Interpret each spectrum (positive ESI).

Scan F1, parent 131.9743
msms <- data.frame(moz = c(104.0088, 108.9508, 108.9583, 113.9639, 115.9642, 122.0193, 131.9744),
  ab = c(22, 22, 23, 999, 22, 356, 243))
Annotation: Reads as iron adduct ion (FeC2H6NO2+). Estimated probability 0.97. Observed at 708 s.

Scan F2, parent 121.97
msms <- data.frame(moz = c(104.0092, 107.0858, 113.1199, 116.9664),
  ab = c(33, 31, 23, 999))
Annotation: Likely inorganic or metal-containing ion. Estimated probability 0.65. Observed at 720 s.

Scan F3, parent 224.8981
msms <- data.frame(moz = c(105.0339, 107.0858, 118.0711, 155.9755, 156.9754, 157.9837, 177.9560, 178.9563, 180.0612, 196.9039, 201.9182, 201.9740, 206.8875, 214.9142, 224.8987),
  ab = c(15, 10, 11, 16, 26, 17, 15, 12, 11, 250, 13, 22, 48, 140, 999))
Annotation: Likely inorganic or metal-containing ion. Estimated probability 0.80. Observed at 718 s.

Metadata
Organisms in the study include: Homo sapiens, Felis catus
Acquired on: qExactive
Method: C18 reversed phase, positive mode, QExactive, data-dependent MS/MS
Extract: 70% methanol swab extract
Dataset: Fermentation Festival Samples GNPS
Keywords: Fermentation
